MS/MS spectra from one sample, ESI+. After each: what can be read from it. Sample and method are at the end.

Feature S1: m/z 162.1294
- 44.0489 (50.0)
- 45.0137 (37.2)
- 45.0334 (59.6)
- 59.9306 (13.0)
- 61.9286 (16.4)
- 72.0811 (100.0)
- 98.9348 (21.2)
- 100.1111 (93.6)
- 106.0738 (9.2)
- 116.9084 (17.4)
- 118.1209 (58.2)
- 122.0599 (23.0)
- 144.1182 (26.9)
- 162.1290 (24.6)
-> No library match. No confident formula. Losses from the precursor: H2O to 144.1182. Low-mass fragments fit 100.1111 C6H14N+, 44.0489 C2H6N+.

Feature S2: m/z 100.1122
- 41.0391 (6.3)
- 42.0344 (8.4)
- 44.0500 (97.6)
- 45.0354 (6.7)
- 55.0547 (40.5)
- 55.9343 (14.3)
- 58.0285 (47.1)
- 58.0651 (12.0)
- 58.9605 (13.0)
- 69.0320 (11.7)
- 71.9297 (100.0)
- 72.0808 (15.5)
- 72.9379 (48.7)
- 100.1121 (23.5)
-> Ion C6H14N+, likely [M+H]+ of C6H13N; structure open.

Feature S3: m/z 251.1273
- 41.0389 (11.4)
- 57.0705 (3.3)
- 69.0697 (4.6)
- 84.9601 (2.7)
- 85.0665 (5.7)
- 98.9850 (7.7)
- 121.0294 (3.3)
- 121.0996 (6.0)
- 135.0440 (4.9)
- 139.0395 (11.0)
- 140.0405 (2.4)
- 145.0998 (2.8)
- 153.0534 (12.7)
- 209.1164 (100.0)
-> Best ion formula, uncertain: C14H19O4+. This spectrum alone may not be enough to confirm it.
Peaks: 209.1164 C12H17O3+ (loss of C2H2O); 153.0534 C8H9O3+ (loss of C6H10O); 139.0395 C7H7O3+ (loss of C7H12O); 135.0440 C8H7O2+ (loss of C6H12O2); 69.0697 C5H9+ (loss of C9H10O4); 41.0389 C3H5+

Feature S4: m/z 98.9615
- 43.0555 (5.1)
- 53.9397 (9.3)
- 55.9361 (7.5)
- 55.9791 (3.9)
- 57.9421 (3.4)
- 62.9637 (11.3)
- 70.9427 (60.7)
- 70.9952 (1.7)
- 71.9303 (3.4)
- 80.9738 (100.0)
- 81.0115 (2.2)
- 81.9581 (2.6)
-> Likely inorganic or metal-containing ion.

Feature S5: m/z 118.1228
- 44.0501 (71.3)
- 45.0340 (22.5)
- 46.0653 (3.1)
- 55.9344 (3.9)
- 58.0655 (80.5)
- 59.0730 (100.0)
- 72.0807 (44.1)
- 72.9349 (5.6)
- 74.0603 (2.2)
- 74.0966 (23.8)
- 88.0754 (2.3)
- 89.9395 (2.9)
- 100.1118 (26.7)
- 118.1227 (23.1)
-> [M+H]+ of C6H15NO, probably N,N-Diethylethanolamine, CCN(CC)CCO. Class: Organonitrogen compounds.
Ranked candidates for C6H15NO [M+H]+: N,N-Diethylethanolamine, CCN(CC)CCO (0.80); none of these (0.20)
Peaks: 118.1227 precursor; 100.1118 C6H14N+ (loss of H2O); 74.0966 C4H12N+ (loss of C2H4O); 72.0807 C4H10N+ (loss of C2H6O); 58.0655 C3H8N+ (loss of C3H8O); 45.0340 C2H5O+ (loss of C4H11N); 44.0501 C2H6N+ (loss of C4H10O)

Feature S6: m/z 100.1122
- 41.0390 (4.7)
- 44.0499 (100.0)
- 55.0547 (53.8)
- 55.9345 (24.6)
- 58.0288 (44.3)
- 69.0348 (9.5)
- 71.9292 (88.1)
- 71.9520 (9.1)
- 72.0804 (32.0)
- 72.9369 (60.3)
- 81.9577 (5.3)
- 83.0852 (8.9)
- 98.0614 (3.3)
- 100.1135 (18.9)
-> Ion C6H14N+, likely [M+H]+ of C6H13N; structure open.

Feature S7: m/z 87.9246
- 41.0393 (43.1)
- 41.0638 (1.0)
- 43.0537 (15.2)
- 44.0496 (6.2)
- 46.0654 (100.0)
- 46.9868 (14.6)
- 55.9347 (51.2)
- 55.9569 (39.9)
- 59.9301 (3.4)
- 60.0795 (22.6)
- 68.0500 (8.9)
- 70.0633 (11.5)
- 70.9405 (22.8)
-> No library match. No confident formula.

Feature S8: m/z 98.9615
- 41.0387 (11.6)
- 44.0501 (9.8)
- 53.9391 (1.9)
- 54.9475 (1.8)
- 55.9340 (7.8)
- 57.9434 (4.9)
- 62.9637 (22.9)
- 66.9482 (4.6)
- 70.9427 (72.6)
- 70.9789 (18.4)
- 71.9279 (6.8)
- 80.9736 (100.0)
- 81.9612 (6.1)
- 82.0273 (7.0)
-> Likely inorganic or metal-containing ion.

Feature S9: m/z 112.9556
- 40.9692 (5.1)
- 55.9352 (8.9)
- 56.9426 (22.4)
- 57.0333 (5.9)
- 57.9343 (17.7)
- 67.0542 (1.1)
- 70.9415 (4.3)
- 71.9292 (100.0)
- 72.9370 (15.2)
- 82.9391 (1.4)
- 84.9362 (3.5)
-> Likely inorganic or metal-containing ion.

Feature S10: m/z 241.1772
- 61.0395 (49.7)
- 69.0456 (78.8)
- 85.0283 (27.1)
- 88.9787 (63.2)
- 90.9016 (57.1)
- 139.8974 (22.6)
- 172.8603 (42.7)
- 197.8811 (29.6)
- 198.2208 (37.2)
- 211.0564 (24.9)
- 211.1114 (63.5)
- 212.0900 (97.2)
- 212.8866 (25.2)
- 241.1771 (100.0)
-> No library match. No confident formula.

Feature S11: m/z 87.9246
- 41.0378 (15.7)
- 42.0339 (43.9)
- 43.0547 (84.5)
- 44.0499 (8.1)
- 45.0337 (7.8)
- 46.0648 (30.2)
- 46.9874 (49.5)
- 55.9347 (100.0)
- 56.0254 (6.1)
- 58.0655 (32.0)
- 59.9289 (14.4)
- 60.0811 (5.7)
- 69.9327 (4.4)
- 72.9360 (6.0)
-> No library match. No confident formula. Losses from the precursor: CO to 59.9289.

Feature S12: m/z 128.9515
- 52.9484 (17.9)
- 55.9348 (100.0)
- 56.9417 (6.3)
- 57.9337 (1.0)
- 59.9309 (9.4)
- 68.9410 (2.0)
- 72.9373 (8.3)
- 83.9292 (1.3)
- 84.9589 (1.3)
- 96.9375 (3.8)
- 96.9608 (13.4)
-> Likely inorganic or metal-containing ion.

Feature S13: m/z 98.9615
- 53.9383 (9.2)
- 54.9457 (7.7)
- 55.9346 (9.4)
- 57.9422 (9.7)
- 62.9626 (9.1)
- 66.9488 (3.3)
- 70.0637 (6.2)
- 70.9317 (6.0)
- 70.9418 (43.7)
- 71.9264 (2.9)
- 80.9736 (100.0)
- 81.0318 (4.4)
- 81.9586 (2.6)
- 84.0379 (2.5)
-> Likely inorganic or metal-containing ion.

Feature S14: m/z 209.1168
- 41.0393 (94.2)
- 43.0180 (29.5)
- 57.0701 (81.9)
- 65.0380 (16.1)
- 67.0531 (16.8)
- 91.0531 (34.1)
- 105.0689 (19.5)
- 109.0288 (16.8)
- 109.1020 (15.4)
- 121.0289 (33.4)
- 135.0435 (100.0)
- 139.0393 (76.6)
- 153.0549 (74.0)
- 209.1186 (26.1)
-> Ion C12H17O3+, likely [M+H]+ of C12H16O3; structure open.
Peaks: 209.1186 precursor; 153.0549 C8H9O3+ (loss of C4H8); 139.0393 C7H7O3+ (loss of C5H10); 135.0435 C8H7O2+ (loss of C4H10O); 121.0289 C7H5O2+ (loss of C5H12O); 109.0288 C6H5O2+ (loss of C6H12O); 105.0689 C8H9+ (loss of C4H8O3); 91.0531 C7H7+ (loss of C5H10O3); 67.0531 C5H7+ (loss of C7H10O3); 65.0380 C5H5+ (loss of C7H12O3); 57.0701 C4H9+ (loss of C8H8O3); 43.0180 C2H3O+ (loss of C10H14O2); 41.0393 C3H5+ (loss of C9H12O3)

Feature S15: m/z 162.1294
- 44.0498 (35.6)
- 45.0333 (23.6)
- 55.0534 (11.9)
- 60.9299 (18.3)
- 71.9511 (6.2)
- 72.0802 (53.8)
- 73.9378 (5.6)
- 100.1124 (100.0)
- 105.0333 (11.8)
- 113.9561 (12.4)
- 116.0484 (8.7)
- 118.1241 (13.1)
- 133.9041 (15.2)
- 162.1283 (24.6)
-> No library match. No confident formula. Low-mass fragments fit 100.1124 C6H14N+, 72.0802 C4H10N+, 44.0498 C2H6N+.

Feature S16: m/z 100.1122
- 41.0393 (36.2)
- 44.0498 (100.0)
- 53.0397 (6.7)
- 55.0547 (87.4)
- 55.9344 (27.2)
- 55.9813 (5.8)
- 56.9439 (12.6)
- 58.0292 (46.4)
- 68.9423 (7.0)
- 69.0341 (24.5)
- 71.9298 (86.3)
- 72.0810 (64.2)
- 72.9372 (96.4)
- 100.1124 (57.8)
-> Ion C6H14N+, likely [M+H]+ of C6H13N; structure open.

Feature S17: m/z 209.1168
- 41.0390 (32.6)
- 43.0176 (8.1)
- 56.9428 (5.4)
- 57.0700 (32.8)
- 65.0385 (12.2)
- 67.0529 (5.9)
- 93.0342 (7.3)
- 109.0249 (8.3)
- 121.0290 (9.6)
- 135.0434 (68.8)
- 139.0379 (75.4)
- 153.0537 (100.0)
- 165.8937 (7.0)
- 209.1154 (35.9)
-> Ion C12H17O3+, likely [M+H]+ of C12H16O3; structure open.
Peaks: 209.1154 precursor; 153.0537 C8H9O3+ (loss of C4H8); 139.0379 C7H7O3+ (loss of C5H10); 135.0434 C8H7O2+ (loss of C4H10O); 121.0290 C7H5O2+ (loss of C5H12O); 93.0342 C6H5O+ (loss of C6H12O2); 65.0385 C5H5+ (loss of C7H12O3); 57.0700 C4H9+ (loss of C8H8O3); 43.0176 C2H3O+ (loss of C10H14O2); 41.0390 C3H5+ (loss of C9H12O3)

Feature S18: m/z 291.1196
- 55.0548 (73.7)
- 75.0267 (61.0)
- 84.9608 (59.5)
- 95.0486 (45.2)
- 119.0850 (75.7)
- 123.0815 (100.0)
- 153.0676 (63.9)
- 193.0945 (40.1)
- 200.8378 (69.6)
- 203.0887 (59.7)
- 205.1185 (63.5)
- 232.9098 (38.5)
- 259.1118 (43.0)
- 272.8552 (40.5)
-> Best ion formula, uncertain: C14H20NaO5+.

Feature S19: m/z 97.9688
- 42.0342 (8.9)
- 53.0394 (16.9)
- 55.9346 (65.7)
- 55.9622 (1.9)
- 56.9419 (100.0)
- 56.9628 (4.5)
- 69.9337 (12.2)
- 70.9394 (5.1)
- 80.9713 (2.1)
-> Likely inorganic or metal-containing ion.

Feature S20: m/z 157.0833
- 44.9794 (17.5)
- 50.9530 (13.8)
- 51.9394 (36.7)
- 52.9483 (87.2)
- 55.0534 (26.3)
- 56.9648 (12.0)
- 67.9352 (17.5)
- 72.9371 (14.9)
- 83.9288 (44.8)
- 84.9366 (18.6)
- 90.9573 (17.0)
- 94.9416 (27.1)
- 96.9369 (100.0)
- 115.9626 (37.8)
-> Likely inorganic or metal-containing ion.

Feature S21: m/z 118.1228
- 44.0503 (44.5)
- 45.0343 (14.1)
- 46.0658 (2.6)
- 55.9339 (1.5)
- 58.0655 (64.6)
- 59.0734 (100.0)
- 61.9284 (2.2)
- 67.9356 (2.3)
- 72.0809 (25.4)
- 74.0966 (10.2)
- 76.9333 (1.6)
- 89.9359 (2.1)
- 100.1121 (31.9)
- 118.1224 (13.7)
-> [M+H]+ of C6H15NO, probably N,N-Diethylethanolamine, CCN(CC)CCO. Class: Organonitrogen compounds.
Ranked candidates for C6H15NO [M+H]+: N,N-Diethylethanolamine, CCN(CC)CCO (0.80); none of these (0.20)
Peaks: 118.1224 precursor; 100.1121 C6H14N+ (loss of H2O); 74.0966 C4H12N+ (loss of C2H4O); 72.0809 C4H10N+ (loss of C2H6O); 58.0655 C3H8N+ (loss of C3H8O); 45.0343 C2H5O+ (loss of C4H11N); 44.0503 C2H6N+ (loss of C4H10O)

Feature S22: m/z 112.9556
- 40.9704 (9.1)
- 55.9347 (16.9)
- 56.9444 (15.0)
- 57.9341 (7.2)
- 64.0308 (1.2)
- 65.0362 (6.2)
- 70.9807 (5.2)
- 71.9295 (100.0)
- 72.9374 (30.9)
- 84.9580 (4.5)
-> Likely inorganic or metal-containing ion.

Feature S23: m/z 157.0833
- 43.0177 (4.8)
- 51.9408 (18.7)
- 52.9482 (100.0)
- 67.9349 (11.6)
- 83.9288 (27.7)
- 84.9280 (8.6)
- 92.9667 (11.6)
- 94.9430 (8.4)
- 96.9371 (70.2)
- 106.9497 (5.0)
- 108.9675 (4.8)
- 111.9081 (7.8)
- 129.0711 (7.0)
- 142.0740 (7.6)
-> Likely inorganic or metal-containing ion.

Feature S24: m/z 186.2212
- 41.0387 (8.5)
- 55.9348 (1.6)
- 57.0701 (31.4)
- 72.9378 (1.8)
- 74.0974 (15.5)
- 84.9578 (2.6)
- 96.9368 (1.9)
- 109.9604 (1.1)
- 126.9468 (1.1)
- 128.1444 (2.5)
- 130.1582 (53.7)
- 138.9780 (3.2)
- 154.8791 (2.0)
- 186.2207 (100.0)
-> Best ion formula, uncertain: C12H28N+. This spectrum alone may not be enough to confirm it.
Peaks: 186.2207 precursor; 130.1582 C8H20N+ (loss of C4H8); 57.0701 C4H9+ (loss of C8H19N); 41.0387 C3H5+ (loss of C9H23N)

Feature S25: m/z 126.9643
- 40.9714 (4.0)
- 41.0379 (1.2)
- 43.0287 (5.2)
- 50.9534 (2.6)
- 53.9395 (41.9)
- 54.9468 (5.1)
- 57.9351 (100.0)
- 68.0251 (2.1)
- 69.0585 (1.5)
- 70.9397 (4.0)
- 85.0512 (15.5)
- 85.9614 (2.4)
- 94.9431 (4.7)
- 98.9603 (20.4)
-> Likely inorganic or metal-containing ion.

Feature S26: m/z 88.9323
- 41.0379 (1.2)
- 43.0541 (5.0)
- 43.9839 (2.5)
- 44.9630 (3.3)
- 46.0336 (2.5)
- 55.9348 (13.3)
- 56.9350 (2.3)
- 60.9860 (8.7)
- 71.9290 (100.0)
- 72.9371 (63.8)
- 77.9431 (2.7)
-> Likely inorganic or metal-containing ion.

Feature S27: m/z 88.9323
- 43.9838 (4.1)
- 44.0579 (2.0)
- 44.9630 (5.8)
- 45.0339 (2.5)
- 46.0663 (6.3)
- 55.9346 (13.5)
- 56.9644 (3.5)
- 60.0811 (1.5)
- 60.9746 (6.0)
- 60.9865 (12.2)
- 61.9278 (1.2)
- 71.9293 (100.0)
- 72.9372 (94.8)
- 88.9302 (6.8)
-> Likely inorganic or metal-containing ion.

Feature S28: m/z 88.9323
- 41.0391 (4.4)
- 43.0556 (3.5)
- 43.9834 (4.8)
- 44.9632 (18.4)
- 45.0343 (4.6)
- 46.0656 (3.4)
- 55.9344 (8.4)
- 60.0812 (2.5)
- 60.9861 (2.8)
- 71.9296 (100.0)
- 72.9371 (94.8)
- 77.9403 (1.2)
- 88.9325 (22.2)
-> Likely inorganic or metal-containing ion.

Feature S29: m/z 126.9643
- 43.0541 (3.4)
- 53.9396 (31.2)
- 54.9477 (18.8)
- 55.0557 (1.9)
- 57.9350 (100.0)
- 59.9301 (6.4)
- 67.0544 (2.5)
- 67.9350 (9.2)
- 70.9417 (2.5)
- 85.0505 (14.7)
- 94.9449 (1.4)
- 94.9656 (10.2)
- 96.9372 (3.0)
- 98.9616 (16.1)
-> Likely inorganic or metal-containing ion.

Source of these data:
Source: Homo sapiens
Mass spectrometer: 6545 Q-TOF LC/MS
Dataset: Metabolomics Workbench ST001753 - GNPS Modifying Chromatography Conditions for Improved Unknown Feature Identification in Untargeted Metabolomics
